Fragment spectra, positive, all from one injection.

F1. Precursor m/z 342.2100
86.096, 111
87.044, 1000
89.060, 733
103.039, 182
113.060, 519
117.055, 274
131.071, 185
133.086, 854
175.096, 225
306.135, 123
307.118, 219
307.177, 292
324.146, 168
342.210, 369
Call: Fragments with one fitting formula: 131.071 C6H11O3+, 117.055 C5H9O3+, 113.060 C6H9O2+, 89.060 C4H9O2+, 87.044 C4H7O2+. Often a marker: 89.060 (polyethylene glycol unit); isomers are possible. RT 3.8 min.

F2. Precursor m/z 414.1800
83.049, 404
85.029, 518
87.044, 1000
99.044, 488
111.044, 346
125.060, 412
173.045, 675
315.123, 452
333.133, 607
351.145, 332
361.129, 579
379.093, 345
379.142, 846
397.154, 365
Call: Likely metal adduct ion. This scan alone may not settle the call. Estimated probability 0.73. RT 3.8 min.

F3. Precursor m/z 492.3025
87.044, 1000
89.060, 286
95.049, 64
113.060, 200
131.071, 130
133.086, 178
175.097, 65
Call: Tentatively OCCOCCOCCOCCOCCOOCCOCCOCCOCCOCCO or a related isomer (C20H42O12, [M+NH4]+). Estimated probability 0.52. RT 3.8 min.
Chance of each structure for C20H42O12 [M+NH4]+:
20% OCCOCCOCCOCCOCCOOCCOCCOCCOCCOCCO
80% something else

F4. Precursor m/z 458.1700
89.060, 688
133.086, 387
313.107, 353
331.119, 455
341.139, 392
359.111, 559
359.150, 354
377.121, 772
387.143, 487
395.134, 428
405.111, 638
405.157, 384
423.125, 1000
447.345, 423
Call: Fragments with one fitting formula: 89.060 C4H9O2+. Often a marker: 89.060 (polyethylene glycol unit); isomers are possible. RT 3.8 min.

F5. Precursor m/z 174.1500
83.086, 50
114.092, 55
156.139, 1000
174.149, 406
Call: Losses from the precursor: H2O to 156.139. Fragments with one fitting formula: 156.139 C9H18NO+, 114.092 C6H12NO+, 83.086 C6H11+. RT 3.9 min.

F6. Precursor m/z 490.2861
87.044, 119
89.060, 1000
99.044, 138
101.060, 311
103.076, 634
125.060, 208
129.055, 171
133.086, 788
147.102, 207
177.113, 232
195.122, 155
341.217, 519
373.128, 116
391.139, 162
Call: Likely formula C10H20O6 ([2M+NH4]+, ion C20H44NO12+). This ion alone may not settle the call. Estimated probability 0.71. RT 3.9 min.

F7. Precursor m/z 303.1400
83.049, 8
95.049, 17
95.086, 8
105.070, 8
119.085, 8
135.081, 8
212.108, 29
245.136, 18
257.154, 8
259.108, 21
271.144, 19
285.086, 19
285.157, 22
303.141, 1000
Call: Fragments with one fitting formula: 135.081 C9H11O+, 119.085 C9H11+, 95.086 C7H11+, 95.049 C6H7O+, 83.049 C5H7O+. RT 3.9 min.

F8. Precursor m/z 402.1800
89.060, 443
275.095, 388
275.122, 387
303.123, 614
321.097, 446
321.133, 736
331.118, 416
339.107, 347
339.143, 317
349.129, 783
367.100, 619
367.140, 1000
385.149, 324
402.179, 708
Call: Likely metal adduct ion. Estimated probability 0.85. RT 3.9 min.

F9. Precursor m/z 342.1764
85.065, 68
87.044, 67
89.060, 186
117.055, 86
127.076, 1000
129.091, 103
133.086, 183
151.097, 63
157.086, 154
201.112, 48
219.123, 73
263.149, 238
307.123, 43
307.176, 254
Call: Likely formula C13H24O9 ([M+NH4]+, ion C13H28NO9+). This scan alone may not settle the call. Estimated probability 0.90. RT 3.9 min.

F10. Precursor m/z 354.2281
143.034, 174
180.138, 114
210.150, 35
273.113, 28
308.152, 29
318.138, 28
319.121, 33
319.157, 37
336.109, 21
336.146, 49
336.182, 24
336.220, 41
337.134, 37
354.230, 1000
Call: Best ion formula, uncertain: C19H32NO5+. This ion alone may not settle the call. RT 3.9 min.

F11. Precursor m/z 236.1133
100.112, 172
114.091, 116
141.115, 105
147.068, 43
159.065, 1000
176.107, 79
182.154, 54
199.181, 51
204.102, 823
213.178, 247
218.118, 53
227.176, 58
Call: [M+NH4]+ of C9H14O6; best candidate, uncertain: triacetin, CC(=O)OCC(COC(C)=O)OC(C)=O. This scan alone may not settle the call. Estimated probability 0.52. RT 3.9 min.
Chance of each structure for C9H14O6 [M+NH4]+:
52% triacetin, CC(=O)OCC(COC(C)=O)OC(C)=O
48% something else

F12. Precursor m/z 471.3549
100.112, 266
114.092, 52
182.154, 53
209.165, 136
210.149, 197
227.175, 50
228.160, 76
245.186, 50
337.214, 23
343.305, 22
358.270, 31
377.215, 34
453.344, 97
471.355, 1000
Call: Losses from the precursor: H2O to 453.344. Tentatively NCCCCCCNC(=O)CCCCC(=O)NCCCCCCNC(=O)CCCCC(=O)O or a related isomer (C24H46N4O5, [M+H]+). Estimated probability 0.52. RT 3.9 min.
Chance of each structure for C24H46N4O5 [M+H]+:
40% NCCCCCCNC(=O)CCCCC(=O)NCCCCCCNC(=O)CCCCC(=O)O
60% something else

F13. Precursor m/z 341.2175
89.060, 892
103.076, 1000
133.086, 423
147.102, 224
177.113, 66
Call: [M+H]+ of C15H32O8; best candidate, uncertain: COCCOCCOCCOCCOCCOCCOCCO. Likely class: Organooxygen compounds. Estimated probability 0.70. RT 3.9 min.
Chance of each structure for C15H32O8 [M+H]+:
70% COCCOCCOCCOCCOCCOCCOCCO
30% something else

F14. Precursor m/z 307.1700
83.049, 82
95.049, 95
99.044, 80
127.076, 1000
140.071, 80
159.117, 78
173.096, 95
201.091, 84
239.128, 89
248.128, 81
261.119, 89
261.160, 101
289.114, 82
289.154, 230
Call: Fragments with one fitting formula: 173.096 C12H13O+, 127.076 C7H11O2+, 99.044 C5H7O2+, 95.049 C6H7O+, 83.049 C5H7O+. Formula candidates: C21H23O2+, score 0.37. RT 4.0 min.

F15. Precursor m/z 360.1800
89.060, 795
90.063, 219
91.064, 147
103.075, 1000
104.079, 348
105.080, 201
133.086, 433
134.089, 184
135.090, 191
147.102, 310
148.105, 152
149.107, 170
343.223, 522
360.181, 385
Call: Fragments with one fitting formula: 147.102 C7H15O3+, 103.075 C5H11O2+, 89.060 C4H9O2+. Often a marker: 89.060 (polyethylene glycol unit); isomers are possible. RT 4.0 min.

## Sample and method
Source given for the study: environmental samples
Mass spectrometer: Q Exactive
Sample: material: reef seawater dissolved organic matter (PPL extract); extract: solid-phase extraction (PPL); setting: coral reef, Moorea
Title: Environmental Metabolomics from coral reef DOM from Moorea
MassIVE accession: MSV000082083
